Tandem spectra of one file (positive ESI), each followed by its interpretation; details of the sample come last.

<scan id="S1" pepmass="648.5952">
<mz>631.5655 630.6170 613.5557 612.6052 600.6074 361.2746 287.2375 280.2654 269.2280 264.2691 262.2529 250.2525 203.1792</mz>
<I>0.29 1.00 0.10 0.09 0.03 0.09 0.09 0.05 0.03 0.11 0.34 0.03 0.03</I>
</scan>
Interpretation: Ion formula probably C41H78NO4+. This scan alone may not settle the call. RT 8.7 min.

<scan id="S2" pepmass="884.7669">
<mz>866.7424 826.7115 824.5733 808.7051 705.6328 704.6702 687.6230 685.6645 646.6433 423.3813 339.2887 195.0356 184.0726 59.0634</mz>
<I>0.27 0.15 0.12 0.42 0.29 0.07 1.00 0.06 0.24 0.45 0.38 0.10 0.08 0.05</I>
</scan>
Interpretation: Peaks explained: 704.6702 C49H86NO+, 339.2887 C21H39O3+. Ion formula probably C56H102NO6+. RT 8.7 min.

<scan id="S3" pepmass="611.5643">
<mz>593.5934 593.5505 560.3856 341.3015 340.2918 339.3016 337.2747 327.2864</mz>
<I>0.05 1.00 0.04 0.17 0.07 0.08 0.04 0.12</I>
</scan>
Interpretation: Ion formula probably C38H75O5+. RT 8.7 min.

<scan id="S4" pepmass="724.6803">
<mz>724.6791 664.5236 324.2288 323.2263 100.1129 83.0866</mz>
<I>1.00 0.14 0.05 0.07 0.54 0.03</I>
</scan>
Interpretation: Small ions: 100.1129 C6H14N+, 83.0866 C6H11+. Tentative formulas, best first: C45H90NO5+ (71% of fragment height). RT 8.9 min.

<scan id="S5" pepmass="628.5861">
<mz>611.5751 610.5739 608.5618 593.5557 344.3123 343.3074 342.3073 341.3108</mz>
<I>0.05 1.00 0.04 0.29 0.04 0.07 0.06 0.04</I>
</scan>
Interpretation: Ion formula probably C38H78NO5+. This scan alone may not settle the call. RT 9.0 min.

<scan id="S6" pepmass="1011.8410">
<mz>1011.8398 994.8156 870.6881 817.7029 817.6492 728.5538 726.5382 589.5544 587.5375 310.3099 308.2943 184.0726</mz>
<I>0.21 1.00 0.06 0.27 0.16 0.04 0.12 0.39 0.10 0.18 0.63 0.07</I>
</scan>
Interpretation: Mass differences fit NH3 to 994.8156. Likely formula C59H112NO8P ([M+NH4]+, ion C59H116N2O8P+). RT 9.0 min.
Structure candidates for C59H112NO8P [M+NH4]+, most likely first: CCCCCC=CCC=CCCCCCCCC(=O)OC(COCCCCCCCCCCCCCCCCCC)COP(=O)(O)OCCNC(=O)CCCCCCCC=CCCCCCCCC 27%; other 73%

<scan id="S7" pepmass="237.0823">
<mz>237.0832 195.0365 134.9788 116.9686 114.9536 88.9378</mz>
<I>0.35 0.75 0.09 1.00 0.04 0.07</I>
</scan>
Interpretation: Probably not a sample metabolite as such: calcium adduct ion, CaC8H21O3S+. RT 9.1 min.

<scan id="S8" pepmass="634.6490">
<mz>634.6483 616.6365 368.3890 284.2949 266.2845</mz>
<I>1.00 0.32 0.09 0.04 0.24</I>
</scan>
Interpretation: Fragment formulas: 368.3890 C24H50NO+, 266.2845 C18H36N+. Composition C42H84NO2+; not identified further. RT 9.1 min.

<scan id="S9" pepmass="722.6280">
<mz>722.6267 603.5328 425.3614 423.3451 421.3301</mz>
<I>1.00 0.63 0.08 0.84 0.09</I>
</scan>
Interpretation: Fragment formulas: 603.5328 C39H71O4+, 425.3614 C26H49O4+, 421.3301 C26H45O4+. Composition C44H84NO6+; not identified further. RT 9.2 min.

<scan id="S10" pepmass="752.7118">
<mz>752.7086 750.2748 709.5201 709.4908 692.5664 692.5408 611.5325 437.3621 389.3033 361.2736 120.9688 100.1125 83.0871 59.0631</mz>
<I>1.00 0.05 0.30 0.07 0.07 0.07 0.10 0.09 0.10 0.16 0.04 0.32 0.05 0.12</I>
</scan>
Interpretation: Ion formula probably C47H94NO5+. RT 9.4 min.

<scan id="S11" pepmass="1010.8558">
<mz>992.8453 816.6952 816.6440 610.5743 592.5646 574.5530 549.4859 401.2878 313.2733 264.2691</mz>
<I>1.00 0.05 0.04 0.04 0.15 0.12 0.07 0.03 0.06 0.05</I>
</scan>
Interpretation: Mass differences fit H2O to 992.8453. Fragments: 992.8453 C60H114NO9+, 592.5646 C38H74NO3+, 313.2733 C19H37O3+. [M+H]+ of C60H115NO10; a weak lead is CCCCCCCCCCCC=CC(O)C(COC1OC(CO)C(O)C(O)C1OC(=O)CCCCCCCCCCCCCCC)NC(=O)C(O)CCCCCCCCCCCCCCCCCCCC or something close to it. RT 9.5 min.
Structure candidates for C60H115NO10 [M+H]+, most likely first: CCCCCCCCCCCCCC=CC(O)C(COC1OC(CO)C(O)C(O)C1OC(=O)CCCCCCCCCCCCCCC)NC(=O)C(O)CCCCCCCCCCCCCCCCCC 27%; CCCCCCCCCCCC=CC(O)C(COC1OC(CO)C(O)C(O)C1OC(=O)CCCCCCCCCCCCCCC)NC(=O)C(O)CCCCCCCCCCCCCCCCCCCC 3%; other 70%

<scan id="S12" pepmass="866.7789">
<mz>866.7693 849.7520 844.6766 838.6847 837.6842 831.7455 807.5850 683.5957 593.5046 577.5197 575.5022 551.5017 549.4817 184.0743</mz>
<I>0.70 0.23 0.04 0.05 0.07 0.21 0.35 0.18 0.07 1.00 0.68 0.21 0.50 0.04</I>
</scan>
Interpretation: Mass differences fit NH3 to 849.7520, H2O + NH3 to 831.7455. Composition C53H104NO7+; not identified further. This scan alone may not settle the call. RT 9.5 min.

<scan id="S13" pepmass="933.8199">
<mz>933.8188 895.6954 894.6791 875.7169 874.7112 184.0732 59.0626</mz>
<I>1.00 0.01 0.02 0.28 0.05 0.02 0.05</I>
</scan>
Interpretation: Composition C57H109N2O7+; not identified further. Another ion of the same compound would help confirm this. RT 9.5 min.

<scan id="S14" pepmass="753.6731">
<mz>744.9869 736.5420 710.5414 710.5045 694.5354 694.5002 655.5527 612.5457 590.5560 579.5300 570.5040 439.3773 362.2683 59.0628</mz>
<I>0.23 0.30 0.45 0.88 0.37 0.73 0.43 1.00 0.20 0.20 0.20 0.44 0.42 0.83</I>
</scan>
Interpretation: Ion formula probably C45H89N2O6+. Another ion of the same compound would help confirm this. RT 9.6 min.

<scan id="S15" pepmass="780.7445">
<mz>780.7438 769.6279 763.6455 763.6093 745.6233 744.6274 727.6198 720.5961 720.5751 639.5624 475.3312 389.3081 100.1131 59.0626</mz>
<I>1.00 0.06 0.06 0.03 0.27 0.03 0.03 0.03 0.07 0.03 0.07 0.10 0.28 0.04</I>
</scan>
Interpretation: Ion formula probably C49H98NO5+. This scan alone may not settle the call. RT 9.6 min.

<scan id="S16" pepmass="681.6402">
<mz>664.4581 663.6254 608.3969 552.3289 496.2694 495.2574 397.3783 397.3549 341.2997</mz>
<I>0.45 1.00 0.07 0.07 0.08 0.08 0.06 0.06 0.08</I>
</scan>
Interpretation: Ion formula probably C43H85O5+. Another ion of the same compound would help confirm this. RT 9.7 min.

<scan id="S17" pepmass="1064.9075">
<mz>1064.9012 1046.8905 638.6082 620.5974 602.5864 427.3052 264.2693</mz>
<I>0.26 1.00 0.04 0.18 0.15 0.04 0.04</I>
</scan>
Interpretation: Fragments: 620.5974 C40H78NO3+, 602.5864 C40H76NO2+, 264.2693 C18H34N+. Likely formula C64H121NO10 ([M+H]+, ion C64H122NO10+). RT 9.8 min.

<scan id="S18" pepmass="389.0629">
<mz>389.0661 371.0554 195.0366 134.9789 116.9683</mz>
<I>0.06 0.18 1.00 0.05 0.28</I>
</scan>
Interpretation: Possibly a dimer of the ion at 195.0366. Mass differences fit H2O to 371.0554. RT 9.8 min.

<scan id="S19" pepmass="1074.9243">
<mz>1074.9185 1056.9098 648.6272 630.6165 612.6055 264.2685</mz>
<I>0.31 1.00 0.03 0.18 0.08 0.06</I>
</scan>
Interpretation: Fragments: 630.6165 C42H80NO2+, 264.2685 C18H34N+. Likely formula C66H123NO9 ([M+H]+, ion C66H124NO9+). RT 9.9 min.

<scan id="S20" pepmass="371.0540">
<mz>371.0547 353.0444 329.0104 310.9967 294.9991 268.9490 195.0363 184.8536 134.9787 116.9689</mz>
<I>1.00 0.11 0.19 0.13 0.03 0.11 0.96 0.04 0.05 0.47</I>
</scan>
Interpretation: Reads as metal adduct ion. RT 10.0 min.

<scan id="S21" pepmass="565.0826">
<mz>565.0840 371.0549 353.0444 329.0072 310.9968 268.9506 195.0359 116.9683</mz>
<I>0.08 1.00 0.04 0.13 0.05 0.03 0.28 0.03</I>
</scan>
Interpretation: Tentative formulas, best first: C27H22N2O8PS+ (100% of fragment height). RT 10.0 min.

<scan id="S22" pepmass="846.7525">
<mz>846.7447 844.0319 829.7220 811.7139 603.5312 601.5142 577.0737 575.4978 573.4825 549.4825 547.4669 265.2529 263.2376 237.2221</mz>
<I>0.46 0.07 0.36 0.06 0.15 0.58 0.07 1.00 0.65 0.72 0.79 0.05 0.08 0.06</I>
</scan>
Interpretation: Composition C53H100NO6+; not identified further. This scan alone may not settle the call. RT 10.1 min.

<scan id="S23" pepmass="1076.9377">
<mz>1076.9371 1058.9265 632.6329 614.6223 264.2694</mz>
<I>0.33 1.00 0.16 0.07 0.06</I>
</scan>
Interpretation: Assigned ions: 632.6329 C42H82NO2+, 614.6223 C42H80NO+. Composition C66H126NO9+; not identified further. RT 10.2 min.

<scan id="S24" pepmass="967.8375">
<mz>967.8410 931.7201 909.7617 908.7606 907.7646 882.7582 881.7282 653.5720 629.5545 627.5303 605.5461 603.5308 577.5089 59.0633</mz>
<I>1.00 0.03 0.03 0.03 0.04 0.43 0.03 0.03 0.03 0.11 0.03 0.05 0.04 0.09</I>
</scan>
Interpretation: Ion formula probably C61H111N2O6+. Another ion of the same compound would help confirm this. RT 10.6 min.

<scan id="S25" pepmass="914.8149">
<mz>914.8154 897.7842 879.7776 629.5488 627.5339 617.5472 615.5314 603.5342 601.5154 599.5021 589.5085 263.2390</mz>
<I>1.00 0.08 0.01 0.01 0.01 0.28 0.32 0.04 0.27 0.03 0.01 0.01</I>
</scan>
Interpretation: Composition C58H108NO6+; not identified further. This scan alone may not settle the call. RT 10.6 min.

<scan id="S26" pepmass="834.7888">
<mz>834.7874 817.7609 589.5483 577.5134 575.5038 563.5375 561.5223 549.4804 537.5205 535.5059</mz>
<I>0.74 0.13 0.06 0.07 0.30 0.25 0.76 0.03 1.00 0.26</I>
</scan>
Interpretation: Ion formula probably C53H104NO5+. This scan alone may not settle the call. RT 10.8 min.

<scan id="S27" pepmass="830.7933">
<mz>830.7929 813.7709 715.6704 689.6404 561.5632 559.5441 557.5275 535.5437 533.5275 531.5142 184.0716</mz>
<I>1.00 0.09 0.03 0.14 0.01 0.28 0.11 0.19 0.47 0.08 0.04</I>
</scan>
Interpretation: Mass differences fit NH3 to 813.7709. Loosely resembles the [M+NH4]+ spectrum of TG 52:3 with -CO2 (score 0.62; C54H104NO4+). RT 11.0 min.

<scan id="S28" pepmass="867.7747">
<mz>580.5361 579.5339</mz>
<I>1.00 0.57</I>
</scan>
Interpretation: Composition C55H104NaO5+; not identified further. Another ion of the same compound would help confirm this. RT 11.0 min.

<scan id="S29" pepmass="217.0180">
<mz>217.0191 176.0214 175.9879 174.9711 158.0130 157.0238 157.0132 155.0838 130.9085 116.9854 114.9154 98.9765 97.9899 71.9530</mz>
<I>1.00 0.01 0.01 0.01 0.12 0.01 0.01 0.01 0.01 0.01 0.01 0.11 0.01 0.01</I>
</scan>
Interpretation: Probably not a sample metabolite as such: iron adduct ion, FeC10H11NO+. RT 11.1 min.

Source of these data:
Organism or sample type: Mus musculus
Study design: Male mice of three strains (BKS, BL6, BTBR) with wild-type or db/+ or ob/+ genotypes were fed a control diet or a 54% lard high-fat diet for about 32 weeks. Lipidomics of sciatic nerve was used to find lipid changes linked to diet-induced peripheral neuropathy.
Strain: BL6 (C57BL/6J)
Genotype: db/+ heterozygote
Treatment: high-fat diet (54% kcal lard)
Method: QTOF positive mode
Time: 36 weeks of age
Material: sciatic nerve
Study: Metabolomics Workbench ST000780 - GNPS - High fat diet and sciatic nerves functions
